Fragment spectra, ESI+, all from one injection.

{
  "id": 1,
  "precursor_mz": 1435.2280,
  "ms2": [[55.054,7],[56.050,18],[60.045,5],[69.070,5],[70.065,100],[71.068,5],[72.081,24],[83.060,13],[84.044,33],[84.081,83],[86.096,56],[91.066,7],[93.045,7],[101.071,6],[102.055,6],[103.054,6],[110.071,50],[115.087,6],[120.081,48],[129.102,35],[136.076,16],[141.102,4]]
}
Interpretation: By mass alone: 136.076 C8H10NO+, 129.102 C6H13N2O+, 120.081 C8H10N+, 115.087 C5H11N2O+, 110.071 C5H8N3+, 103.054 C8H7+, 102.055 C4H8NO2+, 101.071 C4H9N2O+, 93.045 C5H5N2+, 86.096 C5H12N+, 84.081 C5H10N+, 84.044 C4H6NO+, 83.060 C4H7N2+, 72.081 C4H10N+, 70.065 C4H8N+, 69.070 C5H9+, 56.050 C3H6N+, 55.054 C4H7+. Often a marker: 136.076 (tyrosine immonium), 120.081 (phenylalanine immonium), 110.071 (histidine immonium); isomers are possible. No formula scored well. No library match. Elutes at 4.9 min.

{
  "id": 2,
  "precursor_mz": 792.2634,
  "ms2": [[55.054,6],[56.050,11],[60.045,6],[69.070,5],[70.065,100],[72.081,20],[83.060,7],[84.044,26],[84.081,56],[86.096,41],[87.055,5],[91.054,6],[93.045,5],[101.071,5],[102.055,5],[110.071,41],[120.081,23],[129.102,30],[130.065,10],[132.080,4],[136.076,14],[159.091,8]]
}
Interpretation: By mass alone: 159.091 C10H11N2+, 136.076 C8H10NO+, 130.065 C9H8N+, 129.102 C6H13N2O+, 120.081 C8H10N+, 110.071 C5H8N3+, 102.055 C4H8NO2+, 91.054 C7H7+, 86.096 C5H12N+, 84.081 C5H10N+, 84.044 C4H6NO+, 83.060 C4H7N2+, 72.081 C4H10N+, 70.065 C4H8N+, 60.045 C2H6NO+, 56.050 C3H6N+, 55.054 C4H7+. Often a marker: 120.081 (phenylalanine immonium), 110.071 (histidine immonium), 86.096 (leucine or isoleucine immonium); isomers are possible. No formula scored well. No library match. Elutes at 4.9 min.

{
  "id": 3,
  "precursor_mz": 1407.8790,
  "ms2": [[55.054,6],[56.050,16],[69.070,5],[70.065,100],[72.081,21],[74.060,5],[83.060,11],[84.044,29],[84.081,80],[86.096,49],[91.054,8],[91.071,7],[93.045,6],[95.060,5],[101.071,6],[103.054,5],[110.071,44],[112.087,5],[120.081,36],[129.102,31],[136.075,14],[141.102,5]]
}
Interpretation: By mass alone: 136.075 C8H10NO+, 129.102 C6H13N2O+, 120.081 C8H10N+, 110.071 C5H8N3+, 103.054 C8H7+, 101.071 C4H9N2O+, 93.045 C5H5N2+, 91.054 C7H7+, 86.096 C5H12N+, 84.081 C5H10N+, 84.044 C4H6NO+, 83.060 C4H7N2+, 72.081 C4H10N+, 70.065 C4H8N+, 56.050 C3H6N+, 55.054 C4H7+. Often a marker: 120.081 (phenylalanine immonium), 110.071 (histidine immonium), 86.096 (leucine or isoleucine immonium); isomers are possible. No formula scored well. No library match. Elutes at 4.9 min.

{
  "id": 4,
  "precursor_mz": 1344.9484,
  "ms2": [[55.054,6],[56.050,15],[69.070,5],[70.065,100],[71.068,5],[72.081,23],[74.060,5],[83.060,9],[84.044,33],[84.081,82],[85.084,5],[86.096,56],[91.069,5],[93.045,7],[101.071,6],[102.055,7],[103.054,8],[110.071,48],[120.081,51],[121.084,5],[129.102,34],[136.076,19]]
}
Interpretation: By mass alone: 136.076 C8H10NO+, 129.102 C6H13N2O+, 120.081 C8H10N+, 110.071 C5H8N3+, 103.054 C8H7+, 102.055 C4H8NO2+, 101.071 C4H9N2O+, 93.045 C5H5N2+, 86.096 C5H12N+, 84.081 C5H10N+, 84.044 C4H6NO+, 83.060 C4H7N2+, 72.081 C4H10N+, 70.065 C4H8N+, 56.050 C3H6N+, 55.054 C4H7+. Often a marker: 136.076 (tyrosine immonium), 120.081 (phenylalanine immonium), 110.071 (histidine immonium); isomers are possible. No formula scored well. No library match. Elutes at 4.9 min.

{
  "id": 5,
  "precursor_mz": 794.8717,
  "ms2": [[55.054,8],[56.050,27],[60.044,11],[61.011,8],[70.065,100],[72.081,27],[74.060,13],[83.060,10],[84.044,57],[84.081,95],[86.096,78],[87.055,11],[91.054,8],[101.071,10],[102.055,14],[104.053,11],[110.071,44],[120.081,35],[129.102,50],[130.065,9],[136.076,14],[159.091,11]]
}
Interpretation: By mass alone: 159.091 C10H11N2+, 136.076 C8H10NO+, 130.065 C9H8N+, 129.102 C6H13N2O+, 120.081 C8H10N+, 110.071 C5H8N3+, 102.055 C4H8NO2+, 101.071 C4H9N2O+, 91.054 C7H7+, 87.055 C3H7N2O+, 86.096 C5H12N+, 84.081 C5H10N+, 84.044 C4H6NO+, 83.060 C4H7N2+, 74.060 C3H8NO+, 72.081 C4H10N+, 70.065 C4H8N+, 60.044 C2H6NO+, 56.050 C3H6N+, 55.054 C4H7+. Often a marker: 120.081 (phenylalanine immonium), 110.071 (histidine immonium), 86.096 (leucine or isoleucine immonium); isomers are possible. No formula scored well. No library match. Elutes at 4.9 min.

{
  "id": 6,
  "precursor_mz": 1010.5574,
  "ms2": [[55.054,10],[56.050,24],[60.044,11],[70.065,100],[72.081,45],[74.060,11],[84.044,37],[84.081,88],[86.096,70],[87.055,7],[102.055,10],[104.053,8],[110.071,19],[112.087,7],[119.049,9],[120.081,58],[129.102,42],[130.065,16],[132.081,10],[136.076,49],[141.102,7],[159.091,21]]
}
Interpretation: By mass alone: 159.091 C10H11N2+, 141.102 C7H13N2O+, 136.076 C8H10NO+, 132.081 C9H10N+, 130.065 C9H8N+, 129.102 C6H13N2O+, 120.081 C8H10N+, 112.087 C5H10N3+, 110.071 C5H8N3+, 102.055 C4H8NO2+, 87.055 C3H7N2O+, 86.096 C5H12N+, 84.081 C5H10N+, 84.044 C4H6NO+, 74.060 C3H8NO+, 72.081 C4H10N+, 70.065 C4H8N+, 60.044 C2H6NO+, 56.050 C3H6N+, 55.054 C4H7+. Often a marker: 159.091 (tryptophan immonium), 136.076 (tyrosine immonium), 130.065 (indole methylene); isomers are possible. No formula scored well. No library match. Elutes at 5.0 min.

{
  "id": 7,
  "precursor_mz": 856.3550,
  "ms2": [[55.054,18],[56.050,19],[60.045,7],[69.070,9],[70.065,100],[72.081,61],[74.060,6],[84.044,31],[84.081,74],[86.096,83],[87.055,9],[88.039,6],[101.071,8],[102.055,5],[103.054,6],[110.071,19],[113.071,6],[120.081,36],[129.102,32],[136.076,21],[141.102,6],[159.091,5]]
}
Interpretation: By mass alone: 159.091 C10H11N2+, 141.102 C7H13N2O+, 136.076 C8H10NO+, 129.102 C6H13N2O+, 120.081 C8H10N+, 113.071 C5H9N2O+, 110.071 C5H8N3+, 103.054 C8H7+, 102.055 C4H8NO2+, 101.071 C4H9N2O+, 88.039 C3H6NO2+, 87.055 C3H7N2O+, 86.096 C5H12N+, 84.081 C5H10N+, 84.044 C4H6NO+, 74.060 C3H8NO+, 72.081 C4H10N+, 70.065 C4H8N+, 69.070 C5H9+, 60.045 C2H6NO+, 56.050 C3H6N+, 55.054 C4H7+. Often a marker: 136.076 (tyrosine immonium), 120.081 (phenylalanine immonium), 110.071 (histidine immonium); isomers are possible. No formula scored well. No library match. Elutes at 4.9 min.

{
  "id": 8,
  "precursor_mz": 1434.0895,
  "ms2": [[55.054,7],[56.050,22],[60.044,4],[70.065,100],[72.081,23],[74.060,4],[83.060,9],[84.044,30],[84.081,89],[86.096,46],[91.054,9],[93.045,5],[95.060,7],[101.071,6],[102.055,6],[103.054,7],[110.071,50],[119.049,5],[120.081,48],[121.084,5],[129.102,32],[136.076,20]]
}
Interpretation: By mass alone: 136.076 C8H10NO+, 129.102 C6H13N2O+, 120.081 C8H10N+, 110.071 C5H8N3+, 103.054 C8H7+, 102.055 C4H8NO2+, 101.071 C4H9N2O+, 95.060 C5H7N2+, 93.045 C5H5N2+, 91.054 C7H7+, 86.096 C5H12N+, 84.081 C5H10N+, 84.044 C4H6NO+, 83.060 C4H7N2+, 72.081 C4H10N+, 70.065 C4H8N+, 56.050 C3H6N+, 55.054 C4H7+. Often a marker: 136.076 (tyrosine immonium), 120.081 (phenylalanine immonium), 110.071 (histidine immonium); isomers are possible. No formula scored well. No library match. Elutes at 4.9 min.

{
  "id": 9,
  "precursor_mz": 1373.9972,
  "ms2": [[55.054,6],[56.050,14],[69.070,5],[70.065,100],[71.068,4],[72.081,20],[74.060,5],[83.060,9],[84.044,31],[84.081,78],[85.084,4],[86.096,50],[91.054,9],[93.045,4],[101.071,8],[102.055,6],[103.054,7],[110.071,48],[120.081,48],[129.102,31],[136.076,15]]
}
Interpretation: By mass alone: 136.076 C8H10NO+, 129.102 C6H13N2O+, 120.081 C8H10N+, 110.071 C5H8N3+, 103.054 C8H7+, 102.055 C4H8NO2+, 101.071 C4H9N2O+, 91.054 C7H7+, 86.096 C5H12N+, 84.081 C5H10N+, 84.044 C4H6NO+, 83.060 C4H7N2+, 74.060 C3H8NO+, 72.081 C4H10N+, 70.065 C4H8N+, 56.050 C3H6N+, 55.054 C4H7+. Often a marker: 136.076 (tyrosine immonium), 120.081 (phenylalanine immonium), 110.071 (histidine immonium); isomers are possible. No formula scored well. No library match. Elutes at 4.9 min.

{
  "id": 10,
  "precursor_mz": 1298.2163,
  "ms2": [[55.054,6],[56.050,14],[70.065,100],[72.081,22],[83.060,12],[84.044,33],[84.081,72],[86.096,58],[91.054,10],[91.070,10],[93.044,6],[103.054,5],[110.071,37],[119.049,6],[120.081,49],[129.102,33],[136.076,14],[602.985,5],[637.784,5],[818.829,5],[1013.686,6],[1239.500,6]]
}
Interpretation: By mass alone: 136.076 C8H10NO+, 129.102 C6H13N2O+, 120.081 C8H10N+, 110.071 C5H8N3+, 103.054 C8H7+, 93.044 C5H5N2+, 91.054 C7H7+, 86.096 C5H12N+, 84.081 C5H10N+, 84.044 C4H6NO+, 83.060 C4H7N2+, 72.081 C4H10N+, 70.065 C4H8N+, 56.050 C3H6N+, 55.054 C4H7+. Often a marker: 120.081 (phenylalanine immonium), 110.071 (histidine immonium), 86.096 (leucine or isoleucine immonium); isomers are possible. No formula scored well. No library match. Elutes at 4.9 min.

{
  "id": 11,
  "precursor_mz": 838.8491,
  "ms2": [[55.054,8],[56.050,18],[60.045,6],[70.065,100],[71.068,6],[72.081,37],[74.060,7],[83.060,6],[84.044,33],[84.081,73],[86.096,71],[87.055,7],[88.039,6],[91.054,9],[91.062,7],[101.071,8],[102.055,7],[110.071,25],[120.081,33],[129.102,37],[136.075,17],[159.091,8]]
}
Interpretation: By mass alone: 159.091 C10H11N2+, 136.075 C8H10NO+, 129.102 C6H13N2O+, 120.081 C8H10N+, 110.071 C5H8N3+, 102.055 C4H8NO2+, 101.071 C4H9N2O+, 91.054 C7H7+, 88.039 C3H6NO2+, 87.055 C3H7N2O+, 86.096 C5H12N+, 84.081 C5H10N+, 84.044 C4H6NO+, 83.060 C4H7N2+, 74.060 C3H8NO+, 72.081 C4H10N+, 70.065 C4H8N+, 60.045 C2H6NO+, 56.050 C3H6N+, 55.054 C4H7+. Often a marker: 136.075 (tyrosine immonium), 120.081 (phenylalanine immonium), 110.071 (histidine immonium); isomers are possible. No formula scored well. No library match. Elutes at 4.9 min.

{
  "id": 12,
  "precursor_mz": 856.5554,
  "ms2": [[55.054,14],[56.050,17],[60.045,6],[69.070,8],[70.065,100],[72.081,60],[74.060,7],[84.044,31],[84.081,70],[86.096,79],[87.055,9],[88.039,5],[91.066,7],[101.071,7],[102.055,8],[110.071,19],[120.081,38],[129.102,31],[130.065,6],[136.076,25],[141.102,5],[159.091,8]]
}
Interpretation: By mass alone: 159.091 C10H11N2+, 141.102 C7H13N2O+, 136.076 C8H10NO+, 130.065 C9H8N+, 129.102 C6H13N2O+, 120.081 C8H10N+, 110.071 C5H8N3+, 102.055 C4H8NO2+, 101.071 C4H9N2O+, 88.039 C3H6NO2+, 87.055 C3H7N2O+, 86.096 C5H12N+, 84.081 C5H10N+, 84.044 C4H6NO+, 74.060 C3H8NO+, 72.081 C4H10N+, 70.065 C4H8N+, 69.070 C5H9+, 60.045 C2H6NO+, 56.050 C3H6N+, 55.054 C4H7+. Often a marker: 136.076 (tyrosine immonium), 120.081 (phenylalanine immonium), 110.071 (histidine immonium); isomers are possible. No formula scored well. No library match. Elutes at 4.9 min.

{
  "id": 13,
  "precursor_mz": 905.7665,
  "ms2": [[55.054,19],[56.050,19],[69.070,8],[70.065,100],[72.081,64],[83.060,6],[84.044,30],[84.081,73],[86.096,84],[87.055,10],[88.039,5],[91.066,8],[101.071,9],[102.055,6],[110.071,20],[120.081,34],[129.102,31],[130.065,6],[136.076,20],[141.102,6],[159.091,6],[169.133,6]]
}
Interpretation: By mass alone: 169.133 C9H17N2O+, 159.091 C10H11N2+, 141.102 C7H13N2O+, 136.076 C8H10NO+, 130.065 C9H8N+, 129.102 C6H13N2O+, 120.081 C8H10N+, 110.071 C5H8N3+, 102.055 C4H8NO2+, 101.071 C4H9N2O+, 88.039 C3H6NO2+, 87.055 C3H7N2O+, 86.096 C5H12N+, 84.081 C5H10N+, 84.044 C4H6NO+, 83.060 C4H7N2+, 72.081 C4H10N+, 70.065 C4H8N+, 69.070 C5H9+, 56.050 C3H6N+, 55.054 C4H7+. Often a marker: 136.076 (tyrosine immonium), 120.081 (phenylalanine immonium), 110.071 (histidine immonium); isomers are possible. No formula scored well. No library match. Elutes at 4.9 min.

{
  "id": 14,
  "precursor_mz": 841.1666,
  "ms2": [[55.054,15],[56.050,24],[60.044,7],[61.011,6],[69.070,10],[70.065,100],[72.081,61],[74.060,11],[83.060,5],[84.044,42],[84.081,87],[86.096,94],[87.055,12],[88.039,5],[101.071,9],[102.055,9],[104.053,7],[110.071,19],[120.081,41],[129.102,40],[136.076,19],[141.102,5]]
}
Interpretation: By mass alone: 141.102 C7H13N2O+, 136.076 C8H10NO+, 129.102 C6H13N2O+, 120.081 C8H10N+, 110.071 C5H8N3+, 102.055 C4H8NO2+, 101.071 C4H9N2O+, 88.039 C3H6NO2+, 87.055 C3H7N2O+, 86.096 C5H12N+, 84.081 C5H10N+, 84.044 C4H6NO+, 83.060 C4H7N2+, 74.060 C3H8NO+, 72.081 C4H10N+, 70.065 C4H8N+, 69.070 C5H9+, 60.044 C2H6NO+, 56.050 C3H6N+, 55.054 C4H7+. Often a marker: 136.076 (tyrosine immonium), 120.081 (phenylalanine immonium), 110.071 (histidine immonium); isomers are possible. No formula scored well. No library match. Elutes at 4.9 min.

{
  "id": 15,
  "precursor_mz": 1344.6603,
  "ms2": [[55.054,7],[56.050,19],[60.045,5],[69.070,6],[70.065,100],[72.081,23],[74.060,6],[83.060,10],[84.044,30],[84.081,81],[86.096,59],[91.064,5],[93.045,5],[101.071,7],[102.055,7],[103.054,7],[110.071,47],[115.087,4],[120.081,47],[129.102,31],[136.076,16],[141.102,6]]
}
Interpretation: By mass alone: 141.102 C7H13N2O+, 136.076 C8H10NO+, 129.102 C6H13N2O+, 120.081 C8H10N+, 110.071 C5H8N3+, 103.054 C8H7+, 102.055 C4H8NO2+, 101.071 C4H9N2O+, 93.045 C5H5N2+, 86.096 C5H12N+, 84.081 C5H10N+, 84.044 C4H6NO+, 83.060 C4H7N2+, 74.060 C3H8NO+, 72.081 C4H10N+, 70.065 C4H8N+, 69.070 C5H9+, 56.050 C3H6N+, 55.054 C4H7+. Often a marker: 136.076 (tyrosine immonium), 120.081 (phenylalanine immonium), 110.071 (histidine immonium); isomers are possible. No formula scored well. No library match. Elutes at 4.9 min.

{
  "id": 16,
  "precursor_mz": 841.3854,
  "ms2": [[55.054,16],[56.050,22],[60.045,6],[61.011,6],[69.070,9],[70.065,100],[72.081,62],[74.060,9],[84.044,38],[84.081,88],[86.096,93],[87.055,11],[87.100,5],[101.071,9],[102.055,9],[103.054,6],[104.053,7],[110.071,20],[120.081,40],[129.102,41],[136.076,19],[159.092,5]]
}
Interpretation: By mass alone: 159.092 C10H11N2+, 136.076 C8H10NO+, 129.102 C6H13N2O+, 120.081 C8H10N+, 110.071 C5H8N3+, 103.054 C8H7+, 102.055 C4H8NO2+, 101.071 C4H9N2O+, 87.055 C3H7N2O+, 86.096 C5H12N+, 84.081 C5H10N+, 84.044 C4H6NO+, 74.060 C3H8NO+, 72.081 C4H10N+, 70.065 C4H8N+, 69.070 C5H9+, 60.045 C2H6NO+, 56.050 C3H6N+, 55.054 C4H7+. Often a marker: 136.076 (tyrosine immonium), 120.081 (phenylalanine immonium), 110.071 (histidine immonium); isomers are possible. No formula scored well. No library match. Elutes at 4.9 min.

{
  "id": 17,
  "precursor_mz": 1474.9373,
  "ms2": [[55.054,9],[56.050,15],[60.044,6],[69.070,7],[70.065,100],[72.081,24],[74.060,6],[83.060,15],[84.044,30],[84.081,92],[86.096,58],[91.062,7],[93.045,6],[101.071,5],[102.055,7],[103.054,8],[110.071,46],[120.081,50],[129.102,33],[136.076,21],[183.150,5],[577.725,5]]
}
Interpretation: By mass alone: 136.076 C8H10NO+, 129.102 C6H13N2O+, 120.081 C8H10N+, 110.071 C5H8N3+, 103.054 C8H7+, 102.055 C4H8NO2+, 101.071 C4H9N2O+, 93.045 C5H5N2+, 86.096 C5H12N+, 84.081 C5H10N+, 84.044 C4H6NO+, 83.060 C4H7N2+, 74.060 C3H8NO+, 72.081 C4H10N+, 70.065 C4H8N+, 69.070 C5H9+, 60.044 C2H6NO+, 56.050 C3H6N+, 55.054 C4H7+. Often a marker: 136.076 (tyrosine immonium), 120.081 (phenylalanine immonium), 110.071 (histidine immonium); isomers are possible. No formula scored well. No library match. Elutes at 4.9 min.

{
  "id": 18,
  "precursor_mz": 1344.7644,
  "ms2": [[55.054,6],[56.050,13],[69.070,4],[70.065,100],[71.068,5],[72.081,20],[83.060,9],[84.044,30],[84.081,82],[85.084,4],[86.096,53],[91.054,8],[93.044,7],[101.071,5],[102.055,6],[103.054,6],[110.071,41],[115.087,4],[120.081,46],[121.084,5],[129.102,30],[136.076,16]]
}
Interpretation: By mass alone: 136.076 C8H10NO+, 129.102 C6H13N2O+, 120.081 C8H10N+, 110.071 C5H8N3+, 103.054 C8H7+, 102.055 C4H8NO2+, 93.044 C5H5N2+, 91.054 C7H7+, 86.096 C5H12N+, 84.081 C5H10N+, 84.044 C4H6NO+, 83.060 C4H7N2+, 72.081 C4H10N+, 70.065 C4H8N+, 56.050 C3H6N+, 55.054 C4H7+. Often a marker: 136.076 (tyrosine immonium), 120.081 (phenylalanine immonium), 110.071 (histidine immonium); isomers are possible. No formula scored well. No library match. Elutes at 4.9 min.

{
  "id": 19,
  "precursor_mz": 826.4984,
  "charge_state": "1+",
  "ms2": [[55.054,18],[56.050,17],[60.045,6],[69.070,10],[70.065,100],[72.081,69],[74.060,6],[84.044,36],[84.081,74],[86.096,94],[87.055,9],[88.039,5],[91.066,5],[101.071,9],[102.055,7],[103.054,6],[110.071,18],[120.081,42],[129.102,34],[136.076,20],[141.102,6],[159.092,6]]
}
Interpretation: By mass alone: 159.092 C10H11N2+, 141.102 C7H13N2O+, 136.076 C8H10NO+, 129.102 C6H13N2O+, 120.081 C8H10N+, 110.071 C5H8N3+, 103.054 C8H7+, 102.055 C4H8NO2+, 101.071 C4H9N2O+, 88.039 C3H6NO2+, 87.055 C3H7N2O+, 86.096 C5H12N+, 84.081 C5H10N+, 84.044 C4H6NO+, 74.060 C3H8NO+, 72.081 C4H10N+, 70.065 C4H8N+, 69.070 C5H9+, 60.045 C2H6NO+, 56.050 C3H6N+, 55.054 C4H7+. Often a marker: 136.076 (tyrosine immonium), 120.081 (phenylalanine immonium), 110.071 (histidine immonium); isomers are possible. No formula scored well. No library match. Elutes at 4.9 min.

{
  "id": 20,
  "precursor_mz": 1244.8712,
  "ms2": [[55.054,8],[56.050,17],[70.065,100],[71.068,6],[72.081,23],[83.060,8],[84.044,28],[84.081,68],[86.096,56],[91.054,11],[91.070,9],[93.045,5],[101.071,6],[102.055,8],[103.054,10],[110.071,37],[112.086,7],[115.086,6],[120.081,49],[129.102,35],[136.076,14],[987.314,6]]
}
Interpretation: By mass alone: 136.076 C8H10NO+, 129.102 C6H13N2O+, 120.081 C8H10N+, 115.086 C5H11N2O+, 110.071 C5H8N3+, 103.054 C8H7+, 102.055 C4H8NO2+, 101.071 C4H9N2O+, 93.045 C5H5N2+, 91.054 C7H7+, 86.096 C5H12N+, 84.081 C5H10N+, 84.044 C4H6NO+, 83.060 C4H7N2+, 72.081 C4H10N+, 70.065 C4H8N+, 56.050 C3H6N+, 55.054 C4H7+. Often a marker: 120.081 (phenylalanine immonium), 110.071 (histidine immonium), 86.096 (leucine or isoleucine immonium); isomers are possible. No formula scored well. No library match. Elutes at 4.9 min.

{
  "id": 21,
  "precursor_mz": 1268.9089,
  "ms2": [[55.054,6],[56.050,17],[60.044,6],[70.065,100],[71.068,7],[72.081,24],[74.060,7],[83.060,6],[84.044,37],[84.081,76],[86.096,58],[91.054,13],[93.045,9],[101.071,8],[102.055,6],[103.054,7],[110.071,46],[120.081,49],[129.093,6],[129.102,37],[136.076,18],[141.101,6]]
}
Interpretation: By mass alone: 136.076 C8H10NO+, 129.102 C6H13N2O+, 120.081 C8H10N+, 110.071 C5H8N3+, 103.054 C8H7+, 102.055 C4H8NO2+, 101.071 C4H9N2O+, 93.045 C5H5N2+, 91.054 C7H7+, 86.096 C5H12N+, 84.081 C5H10N+, 84.044 C4H6NO+, 83.060 C4H7N2+, 74.060 C3H8NO+, 72.081 C4H10N+, 70.065 C4H8N+, 60.044 C2H6NO+, 56.050 C3H6N+, 55.054 C4H7+. Often a marker: 136.076 (tyrosine immonium), 120.081 (phenylalanine immonium), 110.071 (histidine immonium); isomers are possible. No formula scored well. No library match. Elutes at 4.9 min.

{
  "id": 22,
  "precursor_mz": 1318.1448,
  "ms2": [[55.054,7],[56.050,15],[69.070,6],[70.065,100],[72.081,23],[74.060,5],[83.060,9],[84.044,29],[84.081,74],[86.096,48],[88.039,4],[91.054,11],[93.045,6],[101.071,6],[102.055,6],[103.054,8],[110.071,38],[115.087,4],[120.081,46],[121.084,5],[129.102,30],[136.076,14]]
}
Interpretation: By mass alone: 136.076 C8H10NO+, 129.102 C6H13N2O+, 120.081 C8H10N+, 110.071 C5H8N3+, 103.054 C8H7+, 102.055 C4H8NO2+, 101.071 C4H9N2O+, 93.045 C5H5N2+, 91.054 C7H7+, 86.096 C5H12N+, 84.081 C5H10N+, 84.044 C4H6NO+, 83.060 C4H7N2+, 74.060 C3H8NO+, 72.081 C4H10N+, 70.065 C4H8N+, 69.070 C5H9+, 56.050 C3H6N+, 55.054 C4H7+. Often a marker: 120.081 (phenylalanine immonium), 110.071 (histidine immonium), 86.096 (leucine or isoleucine immonium); isomers are possible. No formula scored well. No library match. Elutes at 4.9 min.

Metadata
Organism or sample type: Mus musculus
Mass spectrometer: Q Exactive
Material: ileum
Extract: 70% methanol
Study: BAAT knockout mouse metabolome
